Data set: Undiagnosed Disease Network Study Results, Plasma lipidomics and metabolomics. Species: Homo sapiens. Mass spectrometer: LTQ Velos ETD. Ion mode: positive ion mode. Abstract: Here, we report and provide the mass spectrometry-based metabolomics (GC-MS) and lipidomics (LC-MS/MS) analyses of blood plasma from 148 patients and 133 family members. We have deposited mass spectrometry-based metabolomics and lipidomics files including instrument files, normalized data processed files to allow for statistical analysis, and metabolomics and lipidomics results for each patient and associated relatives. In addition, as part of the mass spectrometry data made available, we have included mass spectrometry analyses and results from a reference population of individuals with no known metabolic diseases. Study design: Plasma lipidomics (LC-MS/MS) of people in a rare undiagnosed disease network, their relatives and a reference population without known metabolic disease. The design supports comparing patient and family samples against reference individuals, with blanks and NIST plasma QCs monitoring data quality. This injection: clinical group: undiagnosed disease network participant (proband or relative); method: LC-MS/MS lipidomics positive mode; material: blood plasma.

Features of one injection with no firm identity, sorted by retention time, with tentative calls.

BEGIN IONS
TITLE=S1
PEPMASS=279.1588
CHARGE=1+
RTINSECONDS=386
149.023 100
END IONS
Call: Ion C16H23O4+, likely [M+H]+ of C16H22O4; structure open. (p = 0.95).
Chance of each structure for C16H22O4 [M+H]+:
Dibutyl phthalate, CCCCOC(=O)c1ccccc1C(=O)OCCCC: 0.30
Diisobutyl phthalate, CC(C)COC(=O)c1ccccc1C(=O)OCC(C)C: 0.11
MEHP, CCCCC(CC)COC(=O)c1ccccc1C(=O)O: 0.08
Octyl hydrogen phthalate, CCCCCCCCOC(=O)c1ccccc1C(=O)O: 0.05
something else: 0.46
Annotated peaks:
149.023 C8H5O3+

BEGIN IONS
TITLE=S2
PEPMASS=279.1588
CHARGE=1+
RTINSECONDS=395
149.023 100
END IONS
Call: Ion C16H23O4+, likely [M+H]+ of C16H22O4; structure open. (p = 0.77).
Chance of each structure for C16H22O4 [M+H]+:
Dibutyl phthalate, CCCCOC(=O)c1ccccc1C(=O)OCCCC: 0.28
Diisobutyl phthalate, CC(C)COC(=O)c1ccccc1C(=O)OCC(C)C: 0.07
Octyl hydrogen phthalate, CCCCCCCCOC(=O)c1ccccc1C(=O)O: 0.06
something else: 0.59
Annotated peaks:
149.023 C8H5O3+

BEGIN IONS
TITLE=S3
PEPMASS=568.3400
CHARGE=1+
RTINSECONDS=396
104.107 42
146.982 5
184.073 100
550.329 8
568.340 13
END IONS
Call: Likely the lipid LPC 22:6 (C30H50NO7P, [M+H]+). (p = 0.83).
Annotated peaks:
568.340 C30H51NO7P+ precursor
550.329 C30H49NO6P+
184.073 C5H15NO4P+
104.107 C5H14NO+

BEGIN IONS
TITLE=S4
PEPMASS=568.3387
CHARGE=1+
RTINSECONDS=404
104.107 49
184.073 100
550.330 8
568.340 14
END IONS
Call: Likely the lipid LPC 22:6 (C30H50NO7P, [M+H]+). (p = 0.83).
Annotated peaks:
568.340 C30H51NO7P+ precursor
550.330 C30H49NO6P+
184.073 C5H15NO4P+
104.107 C5H14NO+

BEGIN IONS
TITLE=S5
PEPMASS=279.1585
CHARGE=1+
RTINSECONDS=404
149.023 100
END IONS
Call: Ion C16H23O4+, likely [M+H]+ of C16H22O4; structure open. (p = 0.82).
Chance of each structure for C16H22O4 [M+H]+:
Dibutyl phthalate, CCCCOC(=O)c1ccccc1C(=O)OCCCC: 0.29
Diisobutyl phthalate, CC(C)COC(=O)c1ccccc1C(=O)OCC(C)C: 0.08
Octyl hydrogen phthalate, CCCCCCCCOC(=O)c1ccccc1C(=O)O: 0.05
something else: 0.58
Annotated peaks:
149.023 C8H5O3+

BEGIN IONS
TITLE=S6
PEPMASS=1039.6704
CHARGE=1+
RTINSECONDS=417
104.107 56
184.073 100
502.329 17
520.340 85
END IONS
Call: Ion formula probably C52H101N2O14P2+. (p = 0.84).
Annotated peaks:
502.329 C26H49NO6P+
184.073 C5H15NO4P+
104.107 C5H14NO+

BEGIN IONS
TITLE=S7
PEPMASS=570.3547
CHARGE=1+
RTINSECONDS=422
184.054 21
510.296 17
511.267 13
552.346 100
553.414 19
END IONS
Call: Likely the lipid LPC 22:5 (C30H52NO7P, [M+H]+). This scan alone may not settle the call. (p = 0.85).
Annotated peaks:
552.346 C30H51NO6P+
510.296 C27H45NO6P+

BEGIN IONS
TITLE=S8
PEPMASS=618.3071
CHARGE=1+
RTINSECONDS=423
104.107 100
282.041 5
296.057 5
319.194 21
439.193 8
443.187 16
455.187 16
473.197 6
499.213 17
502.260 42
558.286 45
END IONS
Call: Losses from the precursor: C2H4O2 to 558.286. Small ions: 104.107 C5H14NO+. Commonly read as 104.107 (choline), though other structures fit.

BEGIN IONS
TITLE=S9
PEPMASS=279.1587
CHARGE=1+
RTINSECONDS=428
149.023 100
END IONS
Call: Ion C16H23O4+, likely [M+H]+ of C16H22O4; structure open. Class: Benzene and substituted derivatives. (p = 0.85).
Chance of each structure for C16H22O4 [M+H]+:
Dibutyl phthalate, CCCCOC(=O)c1ccccc1C(=O)OCCCC: 0.30
Diisobutyl phthalate, CC(C)COC(=O)c1ccccc1C(=O)OCC(C)C: 0.10
Octyl hydrogen phthalate, CCCCCCCCOC(=O)c1ccccc1C(=O)O: 0.07
something else: 0.53
Annotated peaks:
149.023 C8H5O3+

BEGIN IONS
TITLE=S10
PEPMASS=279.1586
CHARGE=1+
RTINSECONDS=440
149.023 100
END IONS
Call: Ion C16H23O4+, likely [M+H]+ of C16H22O4; structure open. (p = 0.89).
Chance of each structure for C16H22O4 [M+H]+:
Diisobutyl phthalate, CC(C)COC(=O)c1ccccc1C(=O)OCC(C)C: 0.29
Dibutyl phthalate, CCCCOC(=O)c1ccccc1C(=O)OCCCC: 0.09
Octyl hydrogen phthalate, CCCCCCCCOC(=O)c1ccccc1C(=O)O: 0.06
something else: 0.56
Annotated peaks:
149.023 C8H5O3+

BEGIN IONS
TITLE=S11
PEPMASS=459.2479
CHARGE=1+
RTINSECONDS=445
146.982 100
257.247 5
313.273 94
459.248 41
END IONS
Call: [M+Na]+ of C21H41O7P; a weak lead is C=COP(=O)(O)OCC(O)COC(=O)CCCCCCCCCCCCCCC or something close to it. (p = 0.50).
Chance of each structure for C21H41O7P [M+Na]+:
C=COP(=O)(O)OCC(O)COC(=O)CCCCCCCCCCCCCCC: 0.25
CCCCCCCCCCCCCCCC(=O)OCC(O)COP1(=O)OCCO1 (in silico): 0.10
something else: 0.65
Annotated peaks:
459.248 C21H41NaO7P+ precursor
313.273 C19H37O3+
257.247 C16H33O2+
146.982 C2H5NaO4P+

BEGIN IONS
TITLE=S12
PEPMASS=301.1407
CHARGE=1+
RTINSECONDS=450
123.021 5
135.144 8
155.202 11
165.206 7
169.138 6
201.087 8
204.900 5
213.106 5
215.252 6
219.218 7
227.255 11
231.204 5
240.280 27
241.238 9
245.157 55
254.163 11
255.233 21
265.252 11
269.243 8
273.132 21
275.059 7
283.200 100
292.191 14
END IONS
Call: The ion is C16H22NaO4+. This ion alone may not settle the call. Some main peaks are unassigned, so the spectrum may be mixed.

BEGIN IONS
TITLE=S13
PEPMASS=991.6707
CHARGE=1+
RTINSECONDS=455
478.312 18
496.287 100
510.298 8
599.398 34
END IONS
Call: The ion is C48H101N2O14P2+. This scan alone may not settle the call.

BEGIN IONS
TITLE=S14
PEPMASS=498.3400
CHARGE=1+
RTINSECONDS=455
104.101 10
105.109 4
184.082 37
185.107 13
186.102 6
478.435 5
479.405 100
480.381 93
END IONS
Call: Ion formula probably C27H48NO7+. This scan alone may not settle the call. Some main peaks are unassigned, so the spectrum may be mixed.

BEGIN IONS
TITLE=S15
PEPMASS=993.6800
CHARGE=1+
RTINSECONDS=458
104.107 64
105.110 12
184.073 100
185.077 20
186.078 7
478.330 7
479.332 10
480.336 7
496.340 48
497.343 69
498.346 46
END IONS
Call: Ion formula probably C48H101N2O14P2+. The selected precursor is its M+2 isotope peak. (p = 0.53)
